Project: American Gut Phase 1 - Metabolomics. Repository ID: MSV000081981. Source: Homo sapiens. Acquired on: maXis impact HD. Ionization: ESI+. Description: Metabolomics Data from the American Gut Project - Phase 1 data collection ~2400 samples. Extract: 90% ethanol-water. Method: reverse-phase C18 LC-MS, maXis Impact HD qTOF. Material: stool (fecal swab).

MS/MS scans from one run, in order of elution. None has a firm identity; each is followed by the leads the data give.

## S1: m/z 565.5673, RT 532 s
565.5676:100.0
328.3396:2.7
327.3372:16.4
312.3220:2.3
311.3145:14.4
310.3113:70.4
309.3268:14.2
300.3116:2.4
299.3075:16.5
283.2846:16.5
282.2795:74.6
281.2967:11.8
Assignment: [M+H]+ of C36H72N2O2; probably N-[2-(hexadecanoylamino)ethyl]octadecanamide, CCCCCCCCCCCCCCCCCC(=O)NCCNC(=O)CCCCCCCCCCCCCCC or a near isomer. Likely class: Fatty Acyls. (p = 0.73).
Candidates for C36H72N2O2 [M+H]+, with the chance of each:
0.73 N-[2-(hexadecanoylamino)ethyl]octadecanamide, CCCCCCCCCCCCCCCCCC(=O)NCCNC(=O)CCCCCCCCCCCCCCC
0.27 none of these
Peaks:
282.2795: C18H36NO+
309.3268: C20H41N2+
310.3113: C20H40NO+
327.3372: C20H43N2O+
565.5676: precursor

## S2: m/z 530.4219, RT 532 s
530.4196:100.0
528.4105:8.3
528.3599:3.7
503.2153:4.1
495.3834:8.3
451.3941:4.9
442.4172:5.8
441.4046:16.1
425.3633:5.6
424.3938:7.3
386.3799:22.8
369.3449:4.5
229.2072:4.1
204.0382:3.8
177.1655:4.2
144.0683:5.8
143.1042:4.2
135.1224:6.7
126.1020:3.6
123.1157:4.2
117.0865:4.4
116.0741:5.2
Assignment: Losses from the precursor: H2O + NH3 to 495.3834. By mass alone: 126.1020 C6H12N3+, 123.1157 C9H15+. Formula: undetermined. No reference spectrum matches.

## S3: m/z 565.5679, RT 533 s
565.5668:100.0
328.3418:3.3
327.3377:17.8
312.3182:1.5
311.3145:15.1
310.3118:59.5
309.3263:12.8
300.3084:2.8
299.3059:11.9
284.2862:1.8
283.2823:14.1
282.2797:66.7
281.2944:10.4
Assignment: [M+H]+ of C36H72N2O2; probably N-[2-(hexadecanoylamino)ethyl]octadecanamide, CCCCCCCCCCCCCCCCCC(=O)NCCNC(=O)CCCCCCCCCCCCCCC or a near isomer. Likely class: Fatty Acyls. (p = 0.73).
Candidates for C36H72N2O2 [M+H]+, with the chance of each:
0.73 N-[2-(hexadecanoylamino)ethyl]octadecanamide, CCCCCCCCCCCCCCCCCC(=O)NCCNC(=O)CCCCCCCCCCCCCCC
0.27 none of these
Peaks:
281.2944: C18H37N2+
282.2797: C18H36NO+
299.3059: C18H39N2O+
309.3263: C20H41N2+
327.3377: C20H43N2O+
565.5668: precursor

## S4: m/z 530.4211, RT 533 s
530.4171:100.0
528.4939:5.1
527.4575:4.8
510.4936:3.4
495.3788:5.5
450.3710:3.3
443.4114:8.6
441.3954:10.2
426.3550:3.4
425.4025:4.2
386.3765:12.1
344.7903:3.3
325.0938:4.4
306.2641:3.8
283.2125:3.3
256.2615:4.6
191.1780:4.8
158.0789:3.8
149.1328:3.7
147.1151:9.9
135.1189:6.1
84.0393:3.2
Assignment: Ion formula probably C33H56NO4+.

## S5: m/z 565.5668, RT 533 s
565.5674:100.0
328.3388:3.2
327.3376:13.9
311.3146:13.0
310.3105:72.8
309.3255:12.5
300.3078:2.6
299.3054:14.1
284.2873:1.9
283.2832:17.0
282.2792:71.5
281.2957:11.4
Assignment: [M+H]+ of C36H72N2O2; probably N-[2-(hexadecanoylamino)ethyl]octadecanamide, CCCCCCCCCCCCCCCCCC(=O)NCCNC(=O)CCCCCCCCCCCCCCC or a near isomer. Likely class: Fatty Acyls. (p = 0.73).
Candidates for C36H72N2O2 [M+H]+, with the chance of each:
0.73 N-[2-(hexadecanoylamino)ethyl]octadecanamide, CCCCCCCCCCCCCCCCCC(=O)NCCNC(=O)CCCCCCCCCCCCCCC
0.27 none of these
Peaks:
281.2957: C18H37N2+
282.2792: C18H36NO+
299.3054: C18H39N2O+
309.3255: C20H41N2+
310.3105: C20H40NO+
327.3376: C20H43N2O+
565.5674: precursor

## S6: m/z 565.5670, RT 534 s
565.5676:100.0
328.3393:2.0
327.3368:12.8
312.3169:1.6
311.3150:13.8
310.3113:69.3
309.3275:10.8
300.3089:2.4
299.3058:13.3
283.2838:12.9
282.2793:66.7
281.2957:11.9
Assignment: [M+H]+ of C36H72N2O2; probably N-[2-(hexadecanoylamino)ethyl]octadecanamide, CCCCCCCCCCCCCCCCCC(=O)NCCNC(=O)CCCCCCCCCCCCCCC or a near isomer. Likely class: Fatty Acyls. (p = 0.73).
Candidates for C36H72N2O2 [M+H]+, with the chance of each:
0.73 N-[2-(hexadecanoylamino)ethyl]octadecanamide, CCCCCCCCCCCCCCCCCC(=O)NCCNC(=O)CCCCCCCCCCCCCCC
0.27 none of these
Peaks:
281.2957: C18H37N2+
282.2793: C18H36NO+
299.3058: C18H39N2O+
309.3275: C20H41N2+
310.3113: C20H40NO+
327.3368: C20H43N2O+
565.5676: precursor

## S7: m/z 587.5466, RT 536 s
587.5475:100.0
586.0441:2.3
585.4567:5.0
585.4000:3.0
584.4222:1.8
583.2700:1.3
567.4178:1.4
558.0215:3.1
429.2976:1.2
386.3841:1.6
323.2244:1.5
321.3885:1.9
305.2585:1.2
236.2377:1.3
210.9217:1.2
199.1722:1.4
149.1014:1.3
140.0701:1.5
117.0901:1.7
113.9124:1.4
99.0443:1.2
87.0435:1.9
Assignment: Ion formula probably C36H72N2NaO2+. This ion alone may not settle the call.

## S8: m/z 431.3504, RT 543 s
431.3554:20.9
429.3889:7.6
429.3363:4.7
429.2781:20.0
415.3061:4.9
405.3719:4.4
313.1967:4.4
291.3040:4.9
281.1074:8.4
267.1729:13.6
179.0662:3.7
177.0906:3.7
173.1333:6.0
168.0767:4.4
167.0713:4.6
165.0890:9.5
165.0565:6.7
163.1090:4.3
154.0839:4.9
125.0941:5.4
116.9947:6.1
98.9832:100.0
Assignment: Ion formula probably C28H47O3+. A better scan would help confirm this. Some main peaks are unassigned, so the spectrum may be mixed.

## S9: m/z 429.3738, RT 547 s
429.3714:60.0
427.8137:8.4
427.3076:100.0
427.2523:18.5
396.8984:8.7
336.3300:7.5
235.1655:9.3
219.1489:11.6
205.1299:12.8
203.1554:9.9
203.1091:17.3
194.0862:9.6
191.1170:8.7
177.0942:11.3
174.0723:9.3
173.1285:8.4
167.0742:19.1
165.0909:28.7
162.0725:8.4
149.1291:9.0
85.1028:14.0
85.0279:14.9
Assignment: Ion formula C29H49O2+; adduct and structure open. A better scan would help confirm this.

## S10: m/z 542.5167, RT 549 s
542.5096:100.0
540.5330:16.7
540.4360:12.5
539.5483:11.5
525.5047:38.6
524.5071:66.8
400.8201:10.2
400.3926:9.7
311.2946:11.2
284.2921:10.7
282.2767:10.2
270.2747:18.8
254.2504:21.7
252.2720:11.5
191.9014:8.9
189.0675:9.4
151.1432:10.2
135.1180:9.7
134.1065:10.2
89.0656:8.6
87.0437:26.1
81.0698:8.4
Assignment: Ion formula C33H68NO4+; adduct and structure open. A better scan would help confirm this.

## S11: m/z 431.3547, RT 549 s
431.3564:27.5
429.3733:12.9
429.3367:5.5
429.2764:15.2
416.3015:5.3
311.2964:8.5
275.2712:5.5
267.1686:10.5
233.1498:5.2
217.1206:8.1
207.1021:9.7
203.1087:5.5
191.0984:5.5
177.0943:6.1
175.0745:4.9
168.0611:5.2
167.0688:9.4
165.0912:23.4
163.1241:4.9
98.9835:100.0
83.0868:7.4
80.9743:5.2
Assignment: Ion formula probably C28H47O3+. A better scan would help confirm this. Some main peaks are unassigned, so the spectrum may be mixed.

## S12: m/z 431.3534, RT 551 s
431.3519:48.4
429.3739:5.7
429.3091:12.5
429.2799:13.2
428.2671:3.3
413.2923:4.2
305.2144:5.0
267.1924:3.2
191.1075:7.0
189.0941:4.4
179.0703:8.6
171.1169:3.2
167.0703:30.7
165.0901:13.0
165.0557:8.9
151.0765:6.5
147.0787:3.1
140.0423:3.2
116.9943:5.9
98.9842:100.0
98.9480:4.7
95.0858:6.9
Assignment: Ion formula probably C28H47O3+. A better scan would help confirm this. Some main peaks are unassigned, so the spectrum may be mixed.

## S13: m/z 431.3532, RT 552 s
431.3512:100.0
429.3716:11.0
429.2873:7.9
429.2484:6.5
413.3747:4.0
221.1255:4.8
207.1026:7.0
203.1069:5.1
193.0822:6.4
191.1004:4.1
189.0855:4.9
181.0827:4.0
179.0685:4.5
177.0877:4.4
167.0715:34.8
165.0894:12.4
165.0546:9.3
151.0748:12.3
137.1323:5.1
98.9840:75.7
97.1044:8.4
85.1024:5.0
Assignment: Ion formula probably C28H47O3+. A better scan would help confirm this.

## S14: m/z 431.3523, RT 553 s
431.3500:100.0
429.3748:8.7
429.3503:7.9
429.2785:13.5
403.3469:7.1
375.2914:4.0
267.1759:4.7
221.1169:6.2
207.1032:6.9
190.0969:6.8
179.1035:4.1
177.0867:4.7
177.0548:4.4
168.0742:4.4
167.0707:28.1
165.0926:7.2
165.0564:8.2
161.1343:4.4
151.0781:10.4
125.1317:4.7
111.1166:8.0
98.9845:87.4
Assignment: Ion formula probably C28H47O3+.

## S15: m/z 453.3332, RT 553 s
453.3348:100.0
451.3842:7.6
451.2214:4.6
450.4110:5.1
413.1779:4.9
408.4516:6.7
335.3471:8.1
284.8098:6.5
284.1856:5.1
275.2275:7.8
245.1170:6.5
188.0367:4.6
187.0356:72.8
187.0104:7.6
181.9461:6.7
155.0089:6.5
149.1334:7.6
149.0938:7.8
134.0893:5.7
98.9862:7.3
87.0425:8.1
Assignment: Ion formula probably C30H45O3+. A better scan would help confirm this.

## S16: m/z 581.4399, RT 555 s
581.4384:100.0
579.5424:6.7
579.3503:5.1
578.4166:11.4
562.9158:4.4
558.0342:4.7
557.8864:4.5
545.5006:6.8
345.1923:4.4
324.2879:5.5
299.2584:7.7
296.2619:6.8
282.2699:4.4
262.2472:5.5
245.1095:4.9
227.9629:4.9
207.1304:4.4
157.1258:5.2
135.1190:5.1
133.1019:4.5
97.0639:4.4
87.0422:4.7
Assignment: Ion formula probably C32H62NaO7+. This ion alone may not settle the call.

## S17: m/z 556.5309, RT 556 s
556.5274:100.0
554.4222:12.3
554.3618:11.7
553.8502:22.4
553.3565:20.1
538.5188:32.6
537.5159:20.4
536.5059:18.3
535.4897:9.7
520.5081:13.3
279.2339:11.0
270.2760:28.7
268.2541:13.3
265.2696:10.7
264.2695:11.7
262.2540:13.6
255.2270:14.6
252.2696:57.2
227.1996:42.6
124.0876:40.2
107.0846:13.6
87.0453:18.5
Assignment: A weak lead: Cer 34:0;O3, C34H69NO4, [M+H]+.

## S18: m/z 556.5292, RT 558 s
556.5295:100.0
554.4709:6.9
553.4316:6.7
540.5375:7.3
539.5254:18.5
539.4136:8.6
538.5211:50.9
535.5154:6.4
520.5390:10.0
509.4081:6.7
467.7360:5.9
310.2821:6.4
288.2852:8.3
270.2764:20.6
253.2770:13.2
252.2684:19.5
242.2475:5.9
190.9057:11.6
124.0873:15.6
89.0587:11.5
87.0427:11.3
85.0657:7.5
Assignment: Probably Cer 34:0;O3, C34H69NO4, as [M+H]+.

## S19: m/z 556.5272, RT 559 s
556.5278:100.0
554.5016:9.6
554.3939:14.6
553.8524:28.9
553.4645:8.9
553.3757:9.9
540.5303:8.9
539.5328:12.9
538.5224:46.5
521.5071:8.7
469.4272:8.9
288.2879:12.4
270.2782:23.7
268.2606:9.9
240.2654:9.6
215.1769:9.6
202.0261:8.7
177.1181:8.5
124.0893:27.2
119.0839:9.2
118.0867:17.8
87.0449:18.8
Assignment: Ion formula C34H70NO4+; adduct and structure open. A better scan would help confirm this.

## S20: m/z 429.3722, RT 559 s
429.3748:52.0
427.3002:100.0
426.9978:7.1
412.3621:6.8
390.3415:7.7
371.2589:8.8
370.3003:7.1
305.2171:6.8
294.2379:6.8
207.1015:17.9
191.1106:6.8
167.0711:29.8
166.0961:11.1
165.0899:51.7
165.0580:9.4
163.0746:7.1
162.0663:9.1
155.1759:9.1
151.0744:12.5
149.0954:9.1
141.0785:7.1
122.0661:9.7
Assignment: Ion formula C29H49O2+; adduct and structure open. A better scan would help confirm this.

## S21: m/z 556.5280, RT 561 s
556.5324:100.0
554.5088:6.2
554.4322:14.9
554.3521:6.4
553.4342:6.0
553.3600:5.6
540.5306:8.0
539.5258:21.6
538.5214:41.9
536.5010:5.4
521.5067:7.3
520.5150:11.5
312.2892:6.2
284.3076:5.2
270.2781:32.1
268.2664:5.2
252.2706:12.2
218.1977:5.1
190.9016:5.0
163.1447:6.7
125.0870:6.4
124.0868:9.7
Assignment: Ion formula probably C34H70NO4+.

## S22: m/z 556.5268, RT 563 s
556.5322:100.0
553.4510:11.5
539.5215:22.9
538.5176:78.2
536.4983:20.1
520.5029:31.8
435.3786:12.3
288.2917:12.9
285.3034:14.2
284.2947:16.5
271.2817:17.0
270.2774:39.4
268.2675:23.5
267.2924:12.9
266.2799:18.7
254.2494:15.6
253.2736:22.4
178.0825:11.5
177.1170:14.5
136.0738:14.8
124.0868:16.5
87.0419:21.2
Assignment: Ion formula C34H70NO4+; adduct and structure open. A better scan would help confirm this.
